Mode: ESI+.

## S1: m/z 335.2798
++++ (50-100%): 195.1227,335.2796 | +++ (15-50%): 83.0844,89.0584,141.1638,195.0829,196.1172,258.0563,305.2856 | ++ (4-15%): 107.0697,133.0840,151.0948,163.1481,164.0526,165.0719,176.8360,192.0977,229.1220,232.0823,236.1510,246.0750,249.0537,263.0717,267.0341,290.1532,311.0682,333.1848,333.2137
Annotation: Tentative composition C18H39O5+. It comes off at 6.7 min.

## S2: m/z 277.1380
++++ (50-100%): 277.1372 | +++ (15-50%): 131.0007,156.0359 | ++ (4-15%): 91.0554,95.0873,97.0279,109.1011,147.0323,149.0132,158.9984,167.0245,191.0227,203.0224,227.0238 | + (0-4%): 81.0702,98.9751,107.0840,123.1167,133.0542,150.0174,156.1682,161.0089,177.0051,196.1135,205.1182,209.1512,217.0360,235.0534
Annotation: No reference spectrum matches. Formula: undetermined. Small ions: 123.1167 C9H15+, 109.1011 C8H13+, 81.0702 C6H9+. It comes off at 6.8 min.

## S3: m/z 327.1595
++++ (50-100%): 327.1592 [C20H23O4+ (precursor)] | +++ (15-50%): 239.0692 [C15H11O3+ (loss of C5H12O)],271.0982,285.1124 [C17H17O4+ (loss of C3H6)],297.1129 [C18H17O4+ (loss of C2H6)] | ++ (4-15%): 183.0833,203.0346 [C11H7O4+ (loss of C9H16)],211.0753 [C14H11O2+ (loss of C6H12O2)],213.0543 [C13H9O3+ (loss of C7H14O)],241.0498 [C14H9O4+ (loss of C6H14)],253.0857 [C16H13O3+ (loss of C4H10O)],255.0650 [C15H11O4+ (loss of C5H12)],259.0979 | + (0-4%): 155.0840,157.0611,171.0790,185.0637,212.0821 [C14H12O2+•],217.0491 [C12H9O4+ (loss of C8H14)],227.0690,229.0494 [C13H9O4+ (loss of C7H14)],229.0835,240.0785 [C15H12O3+•],241.0828,242.0537,256.0690,272.1031,281.1173 [C18H17O3+ (loss of C2H6O)]
Annotation: Likely formula C20H22O4 ([M+H]+, ion C20H23O4+). It comes off at 6.5 min.
Possible structures for C20H22O4 [M+H]+ (probability): Dentatin, C=CC(C)(C)c1c2c(c(OC)c3ccc(=O)oc13)C=CC(C)(C)O2 0.29; C=CC(C)(C)c1c(OC)c2c(c3ccc(=O)oc13)OC(C)(C)C=C2 0.17; something else 0.54

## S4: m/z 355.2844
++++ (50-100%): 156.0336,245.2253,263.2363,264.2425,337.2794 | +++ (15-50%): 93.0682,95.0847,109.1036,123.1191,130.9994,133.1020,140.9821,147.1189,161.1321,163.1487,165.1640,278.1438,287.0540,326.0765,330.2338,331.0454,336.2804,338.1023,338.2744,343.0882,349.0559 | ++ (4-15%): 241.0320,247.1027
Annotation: Likely the lipid MG 18:2 (C21H38O4, [M+H]+). Some main peaks are unassigned, so the spectrum may be mixed. It comes off at 6.6 min.

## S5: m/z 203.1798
++++ (50-100%): 203.1795 [C15H23+ (precursor)] | +++ (15-50%): 147.1169 [C11H15+ (loss of C4H8)] | ++ (4-15%): 81.0697 [C6H9+ (loss of C9H14)],95.0854 [C7H11+ (loss of C8H12)],109.1000,133.1008 [C10H13+ (loss of C5H10)],161.1335 | + (0-4%): 91.0534 [C7H7+ (loss of C8H16)],93.0703 [C7H9+ (loss of C8H14)],96.0872,105.0701 [C8H9+ (loss of C7H14)],107.0873,108.0920,119.0862 [C9H11+ (loss of C6H12)],121.1018 [C9H13+ (loss of C6H10)],122.1053,123.1136,135.1189,148.1188,149.1332 [C11H17+ (loss of C4H6)],159.1162 [C12H15+ (loss of C3H8)],169.0224,171.0246,172.0737,174.1432,175.1470 [C13H19+ (loss of C2H4)],177.0551,185.0976
Annotation: Likely formula C15H24O ([M+H-H2O]+, ion C15H23+). A better scan would help confirm this. It comes off at 6.7 min.

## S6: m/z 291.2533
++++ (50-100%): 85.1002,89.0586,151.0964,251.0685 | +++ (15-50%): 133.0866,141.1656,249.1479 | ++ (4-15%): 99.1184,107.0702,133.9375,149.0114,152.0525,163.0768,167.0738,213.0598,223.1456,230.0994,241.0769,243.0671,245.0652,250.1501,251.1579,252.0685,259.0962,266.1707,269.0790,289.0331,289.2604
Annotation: Ion formula C16H35O4+; adduct and structure open. A better scan would help confirm this. It comes off at 6.7 min.

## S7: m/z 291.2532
++++ (50-100%): 151.0969 [C6H15O4+ (loss of C10H20)],251.0677 | +++ (15-50%): 85.1011 [C6H13+],89.0603,133.0850,269.0797 | ++ (4-15%): 83.0919,86.1040,99.1182,111.0467,113.0491,134.0858,137.0571,137.1299,141.1664,147.1138,161.0326,165.0522,179.0655,202.0919,229.0850,229.2204,230.0897,249.1435,252.0721,259.0923,268.1331,291.2568
Annotation: Likely formula C16H34O4 ([M+H]+, ion C16H35O4+). A better scan would help confirm this. It comes off at 6.7 min.
Possible structures for C16H34O4 [M+H]+ (probability): 2-[2-(2-decoxyethoxy)ethoxy]ethanol, CCCCCCCCCCOCCOCCOCCO 0.27; 2-[2-[2-(2-methylnonoxy)ethoxy]ethoxy]ethanol, CCCCCCCC(C)COCCOCCOCCO 0.03; 2-[2-[2-(3-methylnonoxy)ethoxy]ethoxy]ethanol, CCCCCCC(C)CCOCCOCCOCCO 0.03; something else 0.67

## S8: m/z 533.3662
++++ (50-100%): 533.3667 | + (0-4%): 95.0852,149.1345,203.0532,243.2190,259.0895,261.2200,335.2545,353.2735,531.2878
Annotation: Tentative composition C26H54NaO9+. Another ion of the same compound would help confirm this. It comes off at 6.9 min.

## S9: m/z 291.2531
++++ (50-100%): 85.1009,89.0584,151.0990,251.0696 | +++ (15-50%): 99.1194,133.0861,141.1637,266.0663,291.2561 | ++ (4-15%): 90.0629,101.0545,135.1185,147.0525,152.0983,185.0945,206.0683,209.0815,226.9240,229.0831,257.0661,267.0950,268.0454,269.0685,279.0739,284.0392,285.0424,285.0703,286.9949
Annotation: Ion formula C16H35O4+; adduct and structure open. A better scan would help confirm this. Some main peaks are unassigned, so the spectrum may be mixed. It comes off at 6.7 min.

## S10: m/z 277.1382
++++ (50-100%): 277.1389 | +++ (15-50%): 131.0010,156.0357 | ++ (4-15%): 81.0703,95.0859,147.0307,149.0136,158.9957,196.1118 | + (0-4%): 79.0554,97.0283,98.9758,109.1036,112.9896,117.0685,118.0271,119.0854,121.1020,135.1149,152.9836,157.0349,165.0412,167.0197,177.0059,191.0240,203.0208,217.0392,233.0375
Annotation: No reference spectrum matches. Formula: undetermined. Small ions: 95.0859 C7H11+, 81.0703 C6H9+. It comes off at 6.8 min.

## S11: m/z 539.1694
++++ (50-100%): 281.0789 [C15H14NaO4+] | +++ (15-50%): 299.0912 [C17H15O5+] | ++ (4-15%): 165.0530 [C7H10NaO3+],181.0865 [C10H13O3+],228.1032,243.0925,258.0770,265.0638,272.0871,279.1577,282.0839,283.0865,300.0925,417.0288,426.6628,539.1747 | + (0-4%): 121.0964,133.0856,229.0792,261.1304,271.0896,286.0688,307.0967,313.2410,370.0953,419.1094,492.1373,522.2737
Annotation: Ion formula C30H28NaO8+; adduct and structure open. A better scan would help confirm this. It comes off at 6.5 min.

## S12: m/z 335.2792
++++ (50-100%): 133.0867,195.1228 [C8H19O5+ (loss of C10H20)],335.2797 [C18H39O5+ (precursor)] | +++ (15-50%): 83.0864 [C6H11+],85.1014 [C6H13+],89.0589,99.1178,177.1102 | ++ (4-15%): 81.0712,109.1034,121.0981,134.0889,158.1057,173.0926,179.1767,196.1246,229.2129,232.1784,263.2344 | + (0-4%): 93.8952,147.1127,185.1902 [C12H25O+ (loss of C6H14O4)],215.0004,225.0850,279.1412,283.0543,307.1859,315.1156
Annotation: Likely formula C18H38O5 ([M+H]+, ion C18H39O5+). A better scan would help confirm this. It comes off at 6.8 min.
Possible structures for C18H38O5 [M+H]+ (probability): 2-[2-[2-(2-decoxyethoxy)ethoxy]ethoxy]ethanol, CCCCCCCCCCOCCOCCOCCOCCO 0.27; 2-[2-[2-[2-(3-methylnonoxy)ethoxy]ethoxy]ethoxy]ethanol, CCCCCCC(C)CCOCCOCCOCCOCCO 0.03; 2-[2-[2-[2-(2-methylnonoxy)ethoxy]ethoxy]ethoxy]ethanol, CCCCCCCC(C)COCCOCCOCCOCCO 0.03; something else 0.67

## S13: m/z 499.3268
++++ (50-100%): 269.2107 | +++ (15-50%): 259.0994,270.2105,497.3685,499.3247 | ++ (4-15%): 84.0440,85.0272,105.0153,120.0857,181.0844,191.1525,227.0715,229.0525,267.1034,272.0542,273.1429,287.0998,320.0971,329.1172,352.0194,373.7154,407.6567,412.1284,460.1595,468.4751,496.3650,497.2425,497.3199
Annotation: Tentative composition C27H47O8+. A better scan would help confirm this. It comes off at 6.6 min.

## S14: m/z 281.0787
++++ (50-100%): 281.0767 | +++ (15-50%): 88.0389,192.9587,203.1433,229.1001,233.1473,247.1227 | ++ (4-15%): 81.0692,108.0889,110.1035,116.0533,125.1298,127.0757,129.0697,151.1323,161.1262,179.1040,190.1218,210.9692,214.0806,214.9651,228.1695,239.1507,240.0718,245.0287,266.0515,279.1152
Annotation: Tentative composition C15H14NaO4+. A better scan would help confirm this. Some main peaks are unassigned, so the spectrum may be mixed. It comes off at 6.6 min.

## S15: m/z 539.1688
++++ (50-100%): 281.0781 [C15H14NaO4+] | +++ (15-50%): 282.0810,299.0897 [C15H16NaO5+] | ++ (4-15%): 151.0393 [C8H7O3+],177.0866,258.0792,261.1052,300.0963,341.0780 [C20H14NaO4+ (loss of C10H14O4)],377.6633 | + (0-4%): 177.0578,253.1276,279.1566,296.0647,313.2411,324.0978,335.2548,363.1653,370.1659,373.1511,381.1018,395.1211,397.7661,414.1843,425.0954,455.2018,503.7105,537.2388
Annotation: Ion formula C30H28NaO8+; adduct and structure open. A better scan would help confirm this. It comes off at 6.6 min.

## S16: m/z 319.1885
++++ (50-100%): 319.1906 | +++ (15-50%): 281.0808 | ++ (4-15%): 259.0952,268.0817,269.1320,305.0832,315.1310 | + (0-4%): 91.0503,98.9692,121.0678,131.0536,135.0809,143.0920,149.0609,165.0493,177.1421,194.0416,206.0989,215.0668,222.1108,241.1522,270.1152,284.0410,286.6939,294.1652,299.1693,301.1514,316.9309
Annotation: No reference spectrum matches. Formula: undetermined. Small ions: 143.0920 C5H11N4O+, 135.0809 C9H11O+. It comes off at 6.7 min.

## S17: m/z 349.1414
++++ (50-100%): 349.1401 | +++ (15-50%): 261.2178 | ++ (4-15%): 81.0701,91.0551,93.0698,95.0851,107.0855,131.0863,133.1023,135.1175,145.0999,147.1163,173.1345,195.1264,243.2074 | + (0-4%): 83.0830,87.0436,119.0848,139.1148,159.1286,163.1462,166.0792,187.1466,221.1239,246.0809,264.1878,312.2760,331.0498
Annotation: Tentative composition C20H22NaO4+. A better scan would help confirm this. It comes off at 6.9 min.

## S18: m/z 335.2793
++++ (50-100%): 85.1013 [C6H13+],89.0592,195.1225 [C8H19O5+ (loss of C10H20)],335.2807 [C18H39O5+ (precursor)] | +++ (15-50%): 99.1174 [C7H15+],133.0882 | ++ (4-15%): 81.0701 [C6H9+],95.0847 [C7H11+],104.0687,107.0746,110.9739,132.8933,141.1612,177.1089,189.0957,193.0679,193.1211,196.1273,209.1243,220.0975,244.2220,261.2242,281.0516,290.1616,305.2490,333.1622 | + (0-4%): 97.1017,235.1306
Annotation: Likely formula C18H38O5 ([M+H]+, ion C18H39O5+). A better scan would help confirm this. It comes off at 6.7 min.
Possible structures for C18H38O5 [M+H]+ (probability): 2-[2-[2-(2-decoxyethoxy)ethoxy]ethoxy]ethanol, CCCCCCCCCCOCCOCCOCCOCCO 0.31; 2-[2-[2-[2-(3-methylnonoxy)ethoxy]ethoxy]ethoxy]ethanol, CCCCCCC(C)CCOCCOCCOCCOCCO 0.06; 2-[2-[2-[2-(2-methylnonoxy)ethoxy]ethoxy]ethoxy]ethanol, CCCCCCCC(C)COCCOCCOCCOCCO 0.03; something else 0.60

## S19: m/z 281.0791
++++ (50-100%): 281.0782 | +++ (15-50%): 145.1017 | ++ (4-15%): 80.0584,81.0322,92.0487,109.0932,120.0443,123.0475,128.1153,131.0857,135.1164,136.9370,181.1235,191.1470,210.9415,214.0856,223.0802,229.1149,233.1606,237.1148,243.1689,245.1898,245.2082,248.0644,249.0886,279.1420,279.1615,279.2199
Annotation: Tentative composition C15H14NaO4+. A better scan would help confirm this. It comes off at 6.7 min.

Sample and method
Organism: Citrus sinensis
Instrument: maXis 4G
Preparation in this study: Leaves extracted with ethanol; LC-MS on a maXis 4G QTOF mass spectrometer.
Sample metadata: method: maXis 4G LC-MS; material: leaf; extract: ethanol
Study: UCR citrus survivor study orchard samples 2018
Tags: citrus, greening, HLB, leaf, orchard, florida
